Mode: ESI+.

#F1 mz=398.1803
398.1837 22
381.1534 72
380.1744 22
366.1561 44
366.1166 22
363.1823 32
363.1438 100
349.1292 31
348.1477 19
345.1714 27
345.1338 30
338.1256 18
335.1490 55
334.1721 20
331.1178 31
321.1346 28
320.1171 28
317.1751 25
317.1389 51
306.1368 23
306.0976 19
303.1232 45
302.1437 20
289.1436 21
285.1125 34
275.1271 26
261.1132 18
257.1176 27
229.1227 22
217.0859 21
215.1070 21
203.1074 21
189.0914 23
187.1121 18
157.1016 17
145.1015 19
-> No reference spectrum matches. No confident formula. Small ions: 145.1015 C11H13+. RT = 351 s

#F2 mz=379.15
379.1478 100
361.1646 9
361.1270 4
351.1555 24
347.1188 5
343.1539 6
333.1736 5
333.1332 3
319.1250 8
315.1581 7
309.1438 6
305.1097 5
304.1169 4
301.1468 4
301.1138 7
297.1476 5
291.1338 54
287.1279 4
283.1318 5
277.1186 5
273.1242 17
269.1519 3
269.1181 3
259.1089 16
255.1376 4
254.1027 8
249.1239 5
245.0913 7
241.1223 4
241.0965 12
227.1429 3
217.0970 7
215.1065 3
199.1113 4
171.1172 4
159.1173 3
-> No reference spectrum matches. No confident formula. Small ions: 171.1172 C13H15+, 159.1173 C12H15+. RT = 354 s

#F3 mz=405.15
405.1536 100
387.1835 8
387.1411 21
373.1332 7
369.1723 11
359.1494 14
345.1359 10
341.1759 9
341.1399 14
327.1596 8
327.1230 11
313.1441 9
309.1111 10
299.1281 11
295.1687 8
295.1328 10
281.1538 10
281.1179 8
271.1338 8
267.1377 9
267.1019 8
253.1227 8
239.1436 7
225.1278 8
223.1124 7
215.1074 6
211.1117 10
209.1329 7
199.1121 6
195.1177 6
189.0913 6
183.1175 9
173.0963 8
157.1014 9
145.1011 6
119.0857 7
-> Reads as calcium adduct ion (CaC15H29N2O8+). RT = 354 s

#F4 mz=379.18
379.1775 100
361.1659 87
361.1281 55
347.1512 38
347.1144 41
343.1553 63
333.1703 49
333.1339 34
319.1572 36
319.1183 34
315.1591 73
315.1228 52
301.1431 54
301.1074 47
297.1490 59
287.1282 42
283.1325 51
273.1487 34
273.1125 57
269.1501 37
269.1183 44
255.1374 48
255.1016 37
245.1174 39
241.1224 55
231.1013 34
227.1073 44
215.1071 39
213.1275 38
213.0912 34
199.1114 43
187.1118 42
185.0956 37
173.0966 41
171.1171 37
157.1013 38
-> Reads as calcium adduct ion (CaC16H34NO4Cl+). RT = 357 s

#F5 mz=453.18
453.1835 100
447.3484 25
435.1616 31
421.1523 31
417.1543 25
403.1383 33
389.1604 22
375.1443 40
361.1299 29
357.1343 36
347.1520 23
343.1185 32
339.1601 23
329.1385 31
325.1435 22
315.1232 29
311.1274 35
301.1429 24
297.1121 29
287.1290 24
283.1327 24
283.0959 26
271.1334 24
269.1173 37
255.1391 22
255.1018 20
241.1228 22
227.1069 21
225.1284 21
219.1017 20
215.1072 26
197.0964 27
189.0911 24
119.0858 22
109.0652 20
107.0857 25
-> Likely metal adduct ion. RT = 358 s

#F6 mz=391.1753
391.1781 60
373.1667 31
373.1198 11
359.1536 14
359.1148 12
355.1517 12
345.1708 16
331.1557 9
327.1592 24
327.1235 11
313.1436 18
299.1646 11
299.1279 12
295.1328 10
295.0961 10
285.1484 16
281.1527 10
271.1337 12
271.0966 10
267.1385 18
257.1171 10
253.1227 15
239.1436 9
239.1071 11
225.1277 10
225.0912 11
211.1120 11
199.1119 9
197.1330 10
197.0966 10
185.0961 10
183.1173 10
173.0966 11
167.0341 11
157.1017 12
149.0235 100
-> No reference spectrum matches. No confident formula. RT = 361 s

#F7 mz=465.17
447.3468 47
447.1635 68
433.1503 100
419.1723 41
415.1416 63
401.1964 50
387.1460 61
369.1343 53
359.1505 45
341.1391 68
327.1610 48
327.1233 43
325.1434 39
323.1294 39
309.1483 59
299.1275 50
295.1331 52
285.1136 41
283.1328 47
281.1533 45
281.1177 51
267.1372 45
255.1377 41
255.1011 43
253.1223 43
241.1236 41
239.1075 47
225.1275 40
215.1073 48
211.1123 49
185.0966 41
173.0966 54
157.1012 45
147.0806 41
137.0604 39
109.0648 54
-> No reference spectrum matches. No confident formula. Small ions: 137.0604 C8H9O2+. RT = 362 s

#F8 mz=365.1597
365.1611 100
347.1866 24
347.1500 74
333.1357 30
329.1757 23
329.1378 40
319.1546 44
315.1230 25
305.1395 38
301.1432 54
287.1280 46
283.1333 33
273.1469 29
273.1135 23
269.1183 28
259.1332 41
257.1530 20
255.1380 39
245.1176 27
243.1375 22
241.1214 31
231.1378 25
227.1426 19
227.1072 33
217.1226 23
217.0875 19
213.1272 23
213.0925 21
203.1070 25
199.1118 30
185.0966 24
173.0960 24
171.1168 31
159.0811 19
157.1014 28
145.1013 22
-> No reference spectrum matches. No confident formula. Small ions: 171.1168 C13H15+, 145.1013 C11H13+. RT = 363 s

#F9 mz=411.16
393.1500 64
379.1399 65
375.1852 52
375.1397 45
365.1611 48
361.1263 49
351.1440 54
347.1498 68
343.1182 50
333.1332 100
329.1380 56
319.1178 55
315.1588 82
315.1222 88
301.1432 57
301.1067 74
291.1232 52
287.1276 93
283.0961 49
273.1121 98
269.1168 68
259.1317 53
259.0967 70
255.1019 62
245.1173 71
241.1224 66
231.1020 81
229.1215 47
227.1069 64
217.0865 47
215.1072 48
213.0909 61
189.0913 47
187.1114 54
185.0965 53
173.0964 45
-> Reads as calcium adduct ion (CaC15H33NO7S+). RT = 364 s

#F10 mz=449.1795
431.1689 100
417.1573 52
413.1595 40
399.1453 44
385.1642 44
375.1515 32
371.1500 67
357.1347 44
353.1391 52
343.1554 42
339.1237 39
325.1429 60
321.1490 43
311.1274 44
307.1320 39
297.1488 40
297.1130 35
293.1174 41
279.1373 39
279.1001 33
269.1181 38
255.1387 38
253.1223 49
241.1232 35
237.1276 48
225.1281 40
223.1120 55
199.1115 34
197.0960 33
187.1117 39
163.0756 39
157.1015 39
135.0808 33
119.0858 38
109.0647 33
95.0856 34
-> Likely metal adduct ion. RT = 366 s

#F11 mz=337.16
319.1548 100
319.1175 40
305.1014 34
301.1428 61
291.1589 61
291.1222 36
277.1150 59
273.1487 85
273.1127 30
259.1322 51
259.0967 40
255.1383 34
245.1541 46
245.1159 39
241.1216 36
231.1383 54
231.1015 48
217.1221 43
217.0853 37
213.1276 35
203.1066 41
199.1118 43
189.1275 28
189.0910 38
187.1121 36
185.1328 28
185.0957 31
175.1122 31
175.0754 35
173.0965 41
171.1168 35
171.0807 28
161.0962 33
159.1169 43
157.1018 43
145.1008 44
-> Reads as calcium adduct ion (CaC13H31NO4S+). RT = 368 s

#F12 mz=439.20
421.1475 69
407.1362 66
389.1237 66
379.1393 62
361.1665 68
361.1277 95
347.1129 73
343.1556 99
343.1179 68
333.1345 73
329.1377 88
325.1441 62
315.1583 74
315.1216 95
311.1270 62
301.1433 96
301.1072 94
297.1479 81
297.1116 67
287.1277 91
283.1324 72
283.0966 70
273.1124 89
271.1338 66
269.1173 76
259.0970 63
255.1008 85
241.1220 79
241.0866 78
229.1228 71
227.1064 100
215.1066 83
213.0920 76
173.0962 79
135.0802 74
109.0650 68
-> Reads as calcium adduct ion (CaC18H38NO6Cl+). RT = 368 s

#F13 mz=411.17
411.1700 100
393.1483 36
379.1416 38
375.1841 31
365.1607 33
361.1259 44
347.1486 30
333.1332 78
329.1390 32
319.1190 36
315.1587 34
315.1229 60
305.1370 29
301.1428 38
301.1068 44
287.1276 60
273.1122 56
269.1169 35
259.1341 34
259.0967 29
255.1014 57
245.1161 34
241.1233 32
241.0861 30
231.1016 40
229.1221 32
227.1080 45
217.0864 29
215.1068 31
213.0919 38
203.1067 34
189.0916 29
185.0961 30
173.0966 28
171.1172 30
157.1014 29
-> Reads as calcium adduct ion (CaC16H34NO6Cl+). RT = 370 s

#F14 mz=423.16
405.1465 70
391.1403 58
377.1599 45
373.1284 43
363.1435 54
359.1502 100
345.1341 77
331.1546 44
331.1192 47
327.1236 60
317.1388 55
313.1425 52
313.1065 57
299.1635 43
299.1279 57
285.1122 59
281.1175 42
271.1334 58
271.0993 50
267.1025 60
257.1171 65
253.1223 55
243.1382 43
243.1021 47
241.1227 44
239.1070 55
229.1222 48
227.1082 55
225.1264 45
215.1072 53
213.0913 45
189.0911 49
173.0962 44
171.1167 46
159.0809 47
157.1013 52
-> Reads as calcium adduct ion (CaC16H33NO7S+). A better scan would help confirm this. RT = 372 s

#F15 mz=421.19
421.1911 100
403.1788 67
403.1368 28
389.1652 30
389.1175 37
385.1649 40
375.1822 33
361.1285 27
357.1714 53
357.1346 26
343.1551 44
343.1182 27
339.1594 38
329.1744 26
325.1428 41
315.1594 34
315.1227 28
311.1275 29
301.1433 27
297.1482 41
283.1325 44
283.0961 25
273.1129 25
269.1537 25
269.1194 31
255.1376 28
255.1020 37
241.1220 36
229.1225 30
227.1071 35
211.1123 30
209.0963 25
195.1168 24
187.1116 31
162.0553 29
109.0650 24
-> Likely metal adduct ion. RT = 372 s

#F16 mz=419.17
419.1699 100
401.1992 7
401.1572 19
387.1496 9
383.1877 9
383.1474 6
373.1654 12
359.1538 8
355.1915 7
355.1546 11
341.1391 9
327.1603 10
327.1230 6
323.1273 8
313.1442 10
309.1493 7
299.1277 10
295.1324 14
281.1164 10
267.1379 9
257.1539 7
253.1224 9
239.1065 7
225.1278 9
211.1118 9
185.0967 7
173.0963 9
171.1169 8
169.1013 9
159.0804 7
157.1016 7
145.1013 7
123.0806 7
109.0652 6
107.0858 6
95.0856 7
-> Likely metal adduct ion. RT = 373 s

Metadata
Source given for the study: environmental samples
MS platform: Q Exactive
Study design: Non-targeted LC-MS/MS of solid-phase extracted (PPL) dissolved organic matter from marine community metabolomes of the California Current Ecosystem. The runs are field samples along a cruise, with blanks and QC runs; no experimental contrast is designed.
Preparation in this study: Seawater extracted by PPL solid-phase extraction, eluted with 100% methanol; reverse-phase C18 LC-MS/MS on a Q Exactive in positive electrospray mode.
Run details: extract: PPL solid-phase extraction, methanol elution; material: seawater dissolved organic matter; latitude and longitude as deposited: 34.85 N, 121.59 W; method: C18 reverse phase, positive ESI, Q Exactive
Project: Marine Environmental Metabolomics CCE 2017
